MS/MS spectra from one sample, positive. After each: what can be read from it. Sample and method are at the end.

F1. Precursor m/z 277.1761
84.0812 | 12% <C5H10N+ (loss of C7H15NO5)> / 86.0968 | 22% <C5H12N+ (loss of C7H13NO5)> / 96.0454 | 12% <C5H6NO+ (loss of C7H19NO4)> / 128.1066 | 32% <C7H14NO+ (loss of C5H11NO4)> / 145.1331 | 19% <C7H17N2O+ (loss of C5H8O4)> / 164.1078 | 92% <C10H14NO+ (loss of C2H11NO4)> / 165.1100 | 12% / 181.1330 | 9% <C10H17N2O+ (loss of C2H8O4)> / 223.1433 | 100% <C12H19N2O2+ (loss of 3 H2O)> / 224.1476 | 14%
Best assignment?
C12H25N2O5+; most likely C12H24N2O5 as [M+H]+. No structure assigned. Confidence 0.89. Observed at 0.3 min.
Ranked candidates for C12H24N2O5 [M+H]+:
  CC(=O)NCCCCCNCC(=O)C(O)C(O)CO (in silico) 0.14
  CC(=O)NCCCCCNCC1(O)OCC(O)C1O (in silico) 0.04
  CC(=O)NCCCCCNCC1OC(O)C(O)C1O (in silico) 0.03
  something else 0.79

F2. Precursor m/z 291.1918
86.0972 | 16% <C5H12N+> / 128.1067 | 15% <C7H14NO+ (loss of C6H13NO4)> / 142.1228 | 26% <C8H16NO+ (loss of C5H11NO4)> / 159.1485 | 12% <C8H19N2O+ (loss of C5H8O4)> / 164.1069 | 94% <C10H14NO+ (loss of C3H13NO4)> / 165.1104 | 10% / 178.1246 | 10% / 181.1335 | 14% <C10H17N2O+ (loss of C3H10O4)> / 237.1598 | 100% <C13H21N2O2+ (loss of 3 H2O)> / 238.1647 | 12%
Best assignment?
Best ion formula, uncertain: C13H27N2O5+. Confidence 0.51. Observed at 0.4 min.
Ranked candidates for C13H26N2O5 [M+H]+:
  CCC(=O)NCCCCCNCC(=O)C(O)C(O)CO (in silico) 0.13
  something else 0.87

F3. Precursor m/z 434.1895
127.0867 | 21% <C6H11N2O+> / 159.0575 | 10% / 169.0970 | 60% <C8H13N2O2+> / 201.0697 | 42% / 257.1990 | 11% / 272.1431 | 10% <C12H22N3O2S+ (loss of C5H10N2O2S)> / 306.1314 | 10% <C12H24N3O2S2+ (loss of C5H8N2O2)> / 323.1554 | 16% / 392.1794 | 21% <C15H30N5O3S2+ (loss of C2H2O)> / 434.1884 | 100% <precursor>
Annotation?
C17H32N5O4S2+; most likely C17H31N5O4S2 as [M+H]+. No structure assigned. A better scan would help confirm this. Confidence 0.81. Observed at 0.4 min.

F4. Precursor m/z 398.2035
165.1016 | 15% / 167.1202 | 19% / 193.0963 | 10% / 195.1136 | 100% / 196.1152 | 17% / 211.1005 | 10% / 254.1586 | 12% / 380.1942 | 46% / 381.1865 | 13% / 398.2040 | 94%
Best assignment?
Mass differences fit H2O to 380.1942. Observed at 0.4 min.

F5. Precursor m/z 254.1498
125.0704 | 17% <C6H9N2O+ (loss of C6H11NO2)> / 134.0951 | 5% / 137.0974 | 4% <C9H13O+ (loss of C3H7N3O2)> / 150.0924 | 11% <C9H12NO+ (loss of C3H8N2O2)> / 154.0750 | 8% / 167.1172 | 22% <C9H15N2O+ (loss of C3H5NO2)> / 168.1208 | 4% / 195.1128 | 100% <C10H15N2O2+ (loss of C2H5NO)> / 196.1160 | 11% / 227.0687 | 5%
What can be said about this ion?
C12H20N3O3+; most likely C12H19N3O3 as [M+H]+. No structure assigned. Likely class: Carboxylic acids and derivatives. A better scan would help confirm this. Confidence 0.91. Observed at 0.9 min.
Ranked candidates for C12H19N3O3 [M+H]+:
  CC(=O)NCCCC1NC(=O)C2CCCN2C1=O (in silico) 0.19
  something else 0.81

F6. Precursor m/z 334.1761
130.0652 | 43% <C9H8N+> / 132.0449 | 14% <C8H6NO+> / 148.0788 | 12% / 157.0777 | 18% / 158.0605 | 63% <C10H8NO+ (loss of C7H16N2O3)> / 159.0917 | 11% <C10H11N2+ (loss of C7H13NO4)> / 175.0863 | 100% <C10H11N2O+ (loss of C7H13NO3)> / 176.0895 | 10% / 203.0800 | 11% <C11H11N2O2+ (loss of C6H13NO2)> / 221.0914 | 28% <C11H13N2O3+ (loss of C6H11NO)>
Identity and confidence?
C17H24N3O4+; most likely C17H23N3O4 as [M+H]+. No structure assigned. Confidence 0.80. Observed at 1.1 min.
Ranked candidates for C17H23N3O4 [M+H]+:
  CC(C)CC(NC(=O)C(N)CC1C(=O)Nc2ccccc21)C(=O)O 0.11
  CC(C)CC(N)C(=O)NC(CC1C(=O)Nc2ccccc21)C(=O)O (in silico) 0.04
  something else 0.85

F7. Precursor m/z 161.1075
91.0541 | 13% <C7H7+ (loss of C3H6N2)> / 115.0542 | 31% <C9H7+ (loss of CH6N2)> / 116.0502 | 6% <C8H6N+ (loss of C2H7N)> / 117.0668 | 22% / 127.0544 | 7% / 142.0651 | 9% / 143.0729 | 55% / 144.0805 | 100% <C10H10N+ (loss of NH3)> / 145.0826 | 8% / 155.0588 | 14%
Which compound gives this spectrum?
[M+H]+ of C10H12N2, probably Tryptamine, NCCc1c[nH]c2ccccc12. Likely class: Indoles and derivatives. Confidence 0.83. Observed at 1.3 min.
Ranked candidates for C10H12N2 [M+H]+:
  Tryptamine, NCCc1c[nH]c2ccccc12 0.83
  something else 0.17

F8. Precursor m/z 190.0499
89.0392 | 8% <C7H5+ (loss of C3H3NO3)> / 116.0501 | 31% <C8H6N+ (loss of C2H2O3)> / 139.0057 | 4% / 144.0450 | 50% <C9H6NO+ (loss of CH2O2)> / 145.0492 | 10% / 162.0545 | 100% <C9H8NO2+ (loss of CO)> / 163.0567 | 7%
What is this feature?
[M+H]+ of C10H7NO3, probably Kynurenic acid, O=C(O)c1cc(=O)c2ccccc2[nH]1. Likely class: Quinolines and derivatives. Confidence 0.79. Observed at 1.3 min.
Ranked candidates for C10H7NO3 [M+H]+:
  Kynurenic acid, O=C(O)c1cc(=O)c2ccccc2[nH]1 0.79
  8-hydroxy-2-quinolinecarboxylic acid, O=C(O)c1ccc2cccc(O)c2n1 0.05
  something else 0.16

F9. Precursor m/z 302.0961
108.0809 | 13% <C7H10N+ (loss of C8H6N2O2S)> / 135.0555 | 50% <C7H7N2O+ (loss of C8H9NOS)> / 136.0756 | 58% <C8H10NO+ (loss of C7H6N2OS)> / 137.0836 | 33% / 154.0862 | 22% <C8H12NO2+ (loss of C7H4N2S)> / 168.0474 | 100% <C8H10NOS+ (loss of C7H6N2O)> / 169.0507 | 14% / 170.0441 | 10% / 269.1149 | 18% / 302.0997 | 22%
What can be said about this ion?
Tentatively Cc1c[nH]c(CSc2nc3ccc(O)cc3[nH]2)c(C)c1=O (C15H15N3O2S, [M+H]+). Likely class: Benzimidazoles. Confidence 0.56. Observed at 1.9 min.
Ranked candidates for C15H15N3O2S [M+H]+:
  Cc1c[nH]c(CSc2nc3ccc(O)cc3[nH]2)c(C)c1=O 0.56
  COc1ccnc(CSc2nc3c(O)cccc3[nH]2)c1C (in silico) 0.04
  something else 0.40

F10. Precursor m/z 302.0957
108.0803 | 7% <C7H10N+ (loss of C8H6N2O2S)> / 135.0552 | 47% <C7H7N2O+ (loss of C8H9NOS)> / 136.0760 | 62% <C8H10NO+ (loss of C7H6N2OS)> / 137.0834 | 27% / 154.0855 | 11% <C8H12NO2+ (loss of C7H4N2S)> / 168.0478 | 100% <C8H10NOS+ (loss of C7H6N2O)> / 169.0496 | 6% / 170.0438 | 5% / 269.1163 | 20% / 302.0962 | 11% <precursor>
Identity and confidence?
Tentatively Cc1c[nH]c(CSc2nc3ccc(O)cc3[nH]2)c(C)c1=O (C15H15N3O2S, [M+H]+). Likely class: Benzimidazoles. Confidence 0.57. Observed at 1.9 min.
Ranked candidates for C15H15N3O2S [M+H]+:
  Cc1c[nH]c(CSc2nc3ccc(O)cc3[nH]2)c(C)c1=O 0.57
  COc1ccnc(CSc2nc3c(O)cccc3[nH]2)c1C (in silico) 0.04
  something else 0.39

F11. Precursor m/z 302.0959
108.0811 | 8% <C7H10N+ (loss of C8H6N2O2S)> / 135.0558 | 48% <C7H7N2O+ (loss of C8H9NOS)> / 136.0755 | 52% <C8H10NO+ (loss of C7H6N2OS)> / 137.0829 | 30% / 140.0533 | 3% / 154.0861 | 12% <C8H12NO2+ (loss of C7H4N2S)> / 168.0479 | 100% <C8H10NOS+ (loss of C7H6N2O)> / 169.0511 | 6% / 269.1154 | 17% / 302.0946 | 9% <precursor>
What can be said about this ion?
Tentatively Cc1c[nH]c(CSc2nc3ccc(O)cc3[nH]2)c(C)c1=O (C15H15N3O2S, [M+H]+). Likely class: Benzimidazoles. Confidence 0.58. Observed at 2.0 min.
Ranked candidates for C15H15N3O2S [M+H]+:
  Cc1c[nH]c(CSc2nc3ccc(O)cc3[nH]2)c(C)c1=O 0.58
  COc1ccnc(CSc2nc3c(O)cccc3[nH]2)c1C (in silico) 0.04
  something else 0.38

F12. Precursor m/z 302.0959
89.0596 | 8% / 111.0794 | 7% / 135.0547 | 47% <C7H7N2O+ (loss of C8H9NOS)> / 136.0757 | 68% <C8H10NO+ (loss of C7H6N2OS)> / 137.0835 | 33% / 154.0854 | 11% <C8H12NO2+ (loss of C7H4N2S)> / 168.0478 | 100% <C8H10NOS+ (loss of C7H6N2O)> / 269.1169 | 21% / 300.1381 | 7% / 302.0988 | 9% <precursor>
Which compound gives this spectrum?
Tentatively Cc1c[nH]c(CSc2nc3ccc(O)cc3[nH]2)c(C)c1=O (C15H15N3O2S, [M+H]+). Likely class: Benzimidazoles. Confidence 0.56. Observed at 2.2 min.
Ranked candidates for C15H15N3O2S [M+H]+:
  Cc1c[nH]c(CSc2nc3ccc(O)cc3[nH]2)c(C)c1=O 0.56
  COc1ccnc(CSc2nc3c(O)cccc3[nH]2)c1C (in silico) 0.04
  something else 0.40

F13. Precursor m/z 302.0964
108.0830 | 10% / 134.0604 | 9% <C8H8NO+ (loss of C7H8N2OS)> / 135.0546 | 59% <C7H7N2O+ (loss of C8H9NOS)> / 136.0756 | 66% <C8H10NO+ (loss of C7H6N2OS)> / 137.0565 | 9% / 137.0832 | 36% / 154.0865 | 12% <C8H12NO2+ (loss of C7H4N2S)> / 168.0467 | 100% <C8H10NOS+ (loss of C7H6N2O)> / 269.1158 | 16% / 285.1104 | 9%
Annotation?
Tentatively Cc1c[nH]c(CSc2nc3ccc(O)cc3[nH]2)c(C)c1=O (C15H15N3O2S, [M+H]+). Likely class: Benzimidazoles. Confidence 0.56. Observed at 2.2 min.
Ranked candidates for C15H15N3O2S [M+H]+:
  Cc1c[nH]c(CSc2nc3ccc(O)cc3[nH]2)c(C)c1=O 0.56
  COc1ccnc(CSc2nc3c(O)cccc3[nH]2)c1C (in silico) 0.04
  something else 0.40

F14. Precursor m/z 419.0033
110.9760 | 14% <C3H5Cl2+> / 127.0391 | 11% <C6H7O3+> / 182.9947 | 22% / 200.9907 | 22% / 221.0196 | 79% / 223.0157 | 15% <C11H8ClO3+ (loss of CH11Cl2NaO5)> / 238.9847 | 88% <C6H10Cl2NaO4+ (loss of C6H9ClO4)> / 240.9822 | 26% <C11H7Cl2O2+ (loss of CH12ClNaO6)> / 290.9937 | 11% <C9H14Cl3O4+ (loss of C3H5NaO4)> / 419.0036 | 100% <precursor>
Identity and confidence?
[M+Na]+ of C12H19Cl3O8; probably Sucralose, OCC1OC(OC2(CCl)OC(CCl)C(O)C2O)C(O)C(O)C1Cl or a near isomer. Likely class: Organooxygen compounds. Confidence 0.88. Observed at 2.9 min.
Ranked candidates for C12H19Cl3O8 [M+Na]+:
  Sucralose, OCC1OC(OC2(CCl)OC(CCl)C(O)C2O)C(O)C(O)C1Cl 0.28
  OCC1OC(CCl)(OC2OC(CCl)C(Cl)C(O)C2O)C(O)C1O 0.18
  OC1C(CCl)OC(OC2(CCl)OC(CCl)C(O)C2O)C(O)C1O 0.17
  OCC1(OC2OC(CCl)C(Cl)C(O)C2O)OC(CCl)C(O)C1O 0.15
  CC1(OC2OC(CO)C(Cl)C(O)C2O)OC(C(Cl)Cl)C(O)C1O 0.08
  something else 0.14

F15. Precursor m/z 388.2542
89.0601 | 100% <C4H9O2+> / 90.0635 | 8% / 123.0823 | 7% / 133.0862 | 61% <C6H13O3+> / 134.0897 | 10% / 177.1126 | 15% <C8H17O4+> / 178.1147 | 6% / 201.0759 | 6% <C9H13O5+ (loss of C7H25NO4)> / 243.1273 | 7% / 327.1964 | 7%
Which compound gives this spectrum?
[M+NH4]+ of C16H34O9, probably Octaethylene glycol, OCCOCCOCCOCCOCCOCCOCCOCCO. Confidence 0.86. Observed at 3.3 min.
Ranked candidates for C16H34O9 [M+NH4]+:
  Octaethylene glycol, OCCOCCOCCOCCOCCOCCOCCOCCO 0.86
  something else 0.14

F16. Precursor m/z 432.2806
87.0440 | 4% / 89.0602 | 66% <C4H9O2+> / 90.0640 | 4% / 133.0860 | 100% <C6H13O3+> / 134.0902 | 5% / 177.1122 | 39% <C8H17O4+> / 178.1158 | 4% / 221.1375 | 4% / 415.2517 | 16% <C18H39O10+ (loss of NH3)> / 416.2589 | 3%
Best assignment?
[M+NH4]+ of C18H38O10, probably Nonaethylene glycol, OCCOCCOCCOCCOCCOCCOCCOCCOCCO. Likely class: Organooxygen compounds. Confidence 0.88. Observed at 3.5 min.
Ranked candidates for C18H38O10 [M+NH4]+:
  Nonaethylene glycol, OCCOCCOCCOCCOCCOCCOCCOCCOCCO 0.88
  something else 0.12

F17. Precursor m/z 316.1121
120.0804 | 34% <C8H10N+ (loss of C8H8N2O2S)> / 135.0555 | 29% <C7H7N2O+ (loss of C9H11NOS)> / 136.0747 | 15% <C8H10NO+ (loss of C8H8N2OS)> / 150.0914 | 44% <C9H12NO+ (loss of C7H6N2OS)> / 151.0978 | 12% / 168.1027 | 9% <C9H14NO2+ (loss of C7H4N2S)> / 182.0634 | 100% <C9H12NOS+ (loss of C7H6N2O)> / 183.0657 | 8% / 283.1318 | 11% / 316.1114 | 9% <precursor>
What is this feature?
[M+H]+ of C16H17N3O2S, probably 5-O-Desmethyl Omeprazole Sulfide, COc1c(C)cnc(CSc2nc3ccc(O)cc3[nH]2)c1C. Likely class: Benzimidazoles. Confidence 0.76. Observed at 3.6 min.
Ranked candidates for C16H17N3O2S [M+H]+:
  5-O-Desmethyl Omeprazole Sulfide, COc1c(C)cnc(CSc2nc3ccc(O)cc3[nH]2)c1C 0.76
  something else 0.24

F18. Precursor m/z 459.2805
87.0441 | 12% <C4H7O2+> / 89.0604 | 100% <C4H9O2+> / 133.0860 | 68% <C6H13O3+> / 134.0905 | 6% / 175.0938 | 4% / 177.1117 | 16% <C8H17O4+> / 178.1198 | 3% / 195.1144 | 5% / 221.1346 | 3% / 456.3086 | 4%
Annotation?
[M+H]+ of C20H42O11, probably decaethylene glycol, OCCOCCOCCOCCOCCOCCOCCOCCOCCOCCO. Likely class: Organooxygen compounds. Confidence 0.89. Observed at 3.6 min.
Ranked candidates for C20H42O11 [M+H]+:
  decaethylene glycol, OCCOCCOCCOCCOCCOCCOCCOCCOCCOCCO 0.89
  something else 0.11

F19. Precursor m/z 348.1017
120.0814 | 56% <C8H10N+> / 135.0560 | 46% <C7H7N2O+> / 136.0755 | 47% <C8H10NO+> / 150.0916 | 100% <C9H12NO+ (loss of C7H6N2O3S)> / 151.0992 | 27% / 154.0862 | 11% <C8H12NO2+ (loss of C8H6N2O2S)> / 166.0865 | 32% <C9H12NO2+ (loss of C7H6N2O2S)> / 168.1017 | 59% <C9H14NO2+ (loss of C7H4N2O2S)> / 185.0699 | 32% <C11H9N2O+ (loss of C5H9NO3S)> / 284.1399 | 25% <C16H18N3O2+ (loss of O2S)>
Identity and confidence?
Tentatively COc1c(C)cnc(CS(=O)(=O)c2nc3ccc(O)cc3[nH]2)c1C (C16H17N3O4S, [M+H]+). Likely class: Benzimidazoles. Confidence 0.52. Observed at 3.7 min.
Ranked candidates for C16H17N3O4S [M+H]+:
  COc1c(C)cnc(CS(=O)(=O)c2nc3ccc(O)cc3[nH]2)c1C 0.52
  something else 0.48

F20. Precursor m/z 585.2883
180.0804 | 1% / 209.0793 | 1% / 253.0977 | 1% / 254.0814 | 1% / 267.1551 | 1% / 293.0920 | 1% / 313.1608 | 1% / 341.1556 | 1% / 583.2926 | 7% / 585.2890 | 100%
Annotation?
Best ion formula, uncertain: C24H50KO13+. Another ion of the same compound would help confirm this. Observed at 3.8 min.

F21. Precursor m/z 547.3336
87.0446 | 14% <C4H7O2+> / 89.0603 | 92% <C4H9O2+> / 131.0718 | 8% / 133.0855 | 100% <C6H13O3+> / 134.0903 | 15% / 175.0934 | 7% / 177.1129 | 25% <C8H17O4+> / 178.1140 | 6% / 267.1601 | 9% <C15H23O4+> / 449.3176 | 10%
What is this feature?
Tentatively dodecaethylene glycol, OCCOCCOCCOCCOCCOCCOCCOCCOCCOCCOCCOCCO (C24H50O13, [M+H]+). Likely class: Organooxygen compounds. Confidence 0.67. Observed at 3.8 min.
Ranked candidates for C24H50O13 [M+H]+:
  dodecaethylene glycol, OCCOCCOCCOCCOCCOCCOCCOCCOCCOCCOCCOCCO 0.67
  something else 0.33

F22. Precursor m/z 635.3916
87.0455 | 9% / 89.0610 | 66% <C4H9O2+> / 90.0648 | 3% / 131.0717 | 6% <C6H11O3+> / 133.0874 | 100% <C6H13O3+> / 134.0913 | 8% / 175.0982 | 6% / 177.1141 | 36% / 178.1179 | 4% / 221.1404 | 6% <C10H21O5+>
What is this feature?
[M+H]+ of C28H58O15, probably HO-PEG14-OH, OCCOCCOCCOCCOCCOCCOCCOCCOCCOCCOCCOCCOCCOCCO. Confidence 0.81. Observed at 4.0 min.
Ranked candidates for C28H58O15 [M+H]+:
  HO-PEG14-OH, OCCOCCOCCOCCOCCOCCOCCOCCOCCOCCOCCOCCOCCOCCO 0.81
  something else 0.19

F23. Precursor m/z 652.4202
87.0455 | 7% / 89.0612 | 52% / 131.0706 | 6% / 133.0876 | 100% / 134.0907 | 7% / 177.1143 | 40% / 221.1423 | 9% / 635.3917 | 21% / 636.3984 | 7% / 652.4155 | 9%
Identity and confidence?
Mass differences fit NH3 to 635.3917. Fragments with one fitting formula: 87.0455 C4H7O2+. Observed at 4.0 min.

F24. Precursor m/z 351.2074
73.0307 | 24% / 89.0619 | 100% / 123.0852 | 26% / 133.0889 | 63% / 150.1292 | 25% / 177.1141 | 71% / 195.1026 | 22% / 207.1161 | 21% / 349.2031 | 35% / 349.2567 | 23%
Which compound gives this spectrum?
No annotation. Observed at 4.1 min.

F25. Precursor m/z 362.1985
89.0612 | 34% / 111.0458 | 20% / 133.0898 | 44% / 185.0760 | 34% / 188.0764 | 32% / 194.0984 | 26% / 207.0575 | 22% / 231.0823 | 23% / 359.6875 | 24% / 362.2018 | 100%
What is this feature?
Unknown. Observed at 4.1 min.

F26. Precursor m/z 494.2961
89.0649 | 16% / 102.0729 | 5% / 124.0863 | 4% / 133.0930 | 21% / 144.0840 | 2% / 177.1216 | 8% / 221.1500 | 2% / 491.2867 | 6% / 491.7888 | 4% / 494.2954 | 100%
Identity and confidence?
Best ion formula, uncertain: C27H44NO5S+. A better scan would help confirm this. Observed at 4.4 min.

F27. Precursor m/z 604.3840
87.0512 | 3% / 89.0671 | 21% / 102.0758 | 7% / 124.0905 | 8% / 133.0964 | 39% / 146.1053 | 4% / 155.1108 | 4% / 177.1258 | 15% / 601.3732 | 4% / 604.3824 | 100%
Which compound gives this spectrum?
Fragments with one fitting formula: 133.0964 C5H13N2O2+. Observed at 4.6 min.

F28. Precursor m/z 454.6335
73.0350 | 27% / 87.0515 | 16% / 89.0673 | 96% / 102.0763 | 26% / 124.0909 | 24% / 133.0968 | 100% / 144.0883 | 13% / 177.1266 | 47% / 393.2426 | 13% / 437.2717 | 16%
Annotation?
Fragments with one fitting formula: 133.0968 C5H13N2O2+. Observed at 4.7 min.

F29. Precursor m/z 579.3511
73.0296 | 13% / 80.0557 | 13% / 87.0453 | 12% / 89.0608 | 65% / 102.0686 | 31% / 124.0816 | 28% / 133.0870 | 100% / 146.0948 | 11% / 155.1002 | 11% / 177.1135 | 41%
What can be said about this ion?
Fragments with one fitting formula: 89.0608 C4H9O2+, 87.0453 C4H7O2+, 73.0296 C3H5O2+. Possible markers: 89.0608 (polyethylene glycol unit). Observed at 4.9 min.

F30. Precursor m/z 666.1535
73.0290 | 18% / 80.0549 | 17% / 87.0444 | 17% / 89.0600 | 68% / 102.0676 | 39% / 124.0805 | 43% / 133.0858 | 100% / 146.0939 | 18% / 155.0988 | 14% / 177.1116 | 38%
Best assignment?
Fragments with one fitting formula: 89.0600 C4H9O2+, 87.0444 C4H7O2+, 73.0290 C3H5O2+. Possible markers: 89.0600 (polyethylene glycol unit). Observed at 5.3 min.

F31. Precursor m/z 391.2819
107.0847 | 41% <C8H11+> / 147.1157 | 49% <C11H15+> / 159.1163 | 53% <C12H15+> / 161.1311 | 48% / 199.1467 | 39% <C15H19+ (loss of C9H20O4)> / 213.1629 | 39% <C16H21+ (loss of C8H18O4)> / 215.1791 | 37% <C16H23+ (loss of C8H16O4)> / 319.2403 | 37% <C24H31+ (loss of H8O4)> / 337.2500 | 73% <C24H33O+ (loss of 3 H2O)> / 355.2610 | 100% <C24H35O2+ (loss of 2 H2O)>
Which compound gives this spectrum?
C24H39O4+; most likely C24H38O4 as [M+H]+. No structure assigned. Likely class: Steroids and steroid derivatives. Confidence 0.77. Observed at 6.1 min.
Ranked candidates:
  CC(CCC(=O)O)C1CCC2C3CC(=O)C4CC(O)CCC4(C)C3CCC12C as [M+H]+ 0.16
  3beta,7beta-Dihydroxychol-5-en-24-oic Acid, CC(CCC(=O)O)C1CCC2C3C(O)C=C4CC(O)CCC4(C)C3CCC12C as [M+H]+ 0.06
  Muricholic acid, CC(CCC(=O)O)C1CCC2C3C(O)C(O)C4CC(O)CCC4(C)C3CCC12C as [M+H-H2O]+ 0.04
  12alpha-hydroxy-3-oxo-5beta-cholan-24-oate, CC(CCC(=O)O)C1CCC2C3CCC4CC(=O)CCC4(C)C3CC(O)C12C as [M+H]+ 0.04
  something else 0.70

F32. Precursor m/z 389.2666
145.1004 | 61% <C11H13+> / 147.1162 | 94% <C11H15+> / 159.1169 | 26% <C12H15+> / 199.1479 | 33% <C15H19+ (loss of C9H18O4)> / 213.1626 | 34% <C16H21+ (loss of C8H16O4)> / 307.2414 | 25% <C23H31+ (loss of CH6O4)> / 309.2563 | 29% <C23H33+ (loss of CH4O4)> / 325.2508 | 100% <C23H33O+ (loss of CH2O2 + H2O)> / 335.2342 | 23% / 353.2460 | 31% <C24H33O2+ (loss of 2 H2O)>
What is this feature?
Ion formula C24H37O4+; adduct and structure open. Likely class: Steroids and steroid derivatives. A better scan would help confirm this. Confidence 0.95. Observed at 6.2 min.

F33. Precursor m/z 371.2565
107.0849 | 20% <C8H11+> / 119.0856 | 22% <C9H11+> / 145.1003 | 59% <C11H13+> / 147.1159 | 100% <C11H15+> / 159.1163 | 23% <C12H15+> / 161.1314 | 24% <C12H17+> / 199.1478 | 40% <C15H19+ (loss of C9H16O3)> / 213.1618 | 27% / 307.2414 | 20% <C23H31+ (loss of CH2O2 + H2O)> / 325.2517 | 58% <C23H33O+ (loss of CH2O2)>
What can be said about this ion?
Best ion formula, uncertain: C24H35O3+. A better scan would help confirm this. Confidence 0.87. Observed at 6.2 min.

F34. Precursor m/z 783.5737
337.2523 | 20% <C24H33O+> / 338.2531 | 6% / 339.2658 | 10% <C24H35O+> / 355.2617 | 64% <C24H35O2+> / 356.2638 | 14% / 357.2772 | 100% <C24H37O2+> / 358.2810 | 29% / 373.2719 | 32% <C24H37O3+> / 374.2769 | 10% / 375.2852 | 5%
Which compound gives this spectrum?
Tentatively CC(CCC(=O)O)C1CCC2C3C(O)CC4CC(OC(=O)CCC(C)C5CCC6C7C(O)CC8CC(O)CCC8(C)C7CC(O)C56C)CCC4(C)C3CCC12C or a related isomer (C48H78O8, [M+H]+). Confidence 0.51. Observed at 6.5 min.
Ranked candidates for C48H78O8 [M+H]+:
  CC(CCC(=O)O)C1CCC2C3C(O)CC4CC(OC(=O)CCC(C)C5CCC6C7C(O)CC8CC(O)CCC8(C)C7CC(O)C56C)CCC4(C)C3CCC12C 0.24
  CC(CCC(=O)OC1CCC2(C)C(C1)CC(O)C1C2CC(O)C2(C)C(C(C)CCC(=O)O)CCC12)C1CCC2C3CCC4CC(O)CCC4(C)C3CC(O)C12C 0.10
  CC(CCC(=O)OC1CCC2(C)C(C1)CC(O)C1C2CC(O)C2(C)C(C(C)CCC(=O)O)CCC12)C1CCC2C3C(O)CC4CC(O)CCC4(C)C3CCC12C 0.07
  something else 0.59

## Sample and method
Organism or sample type: Homo sapiens
MS platform: maXis
Material: feces (swab extract)
Method: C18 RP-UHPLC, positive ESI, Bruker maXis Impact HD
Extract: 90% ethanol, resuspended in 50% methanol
Project: feeding study
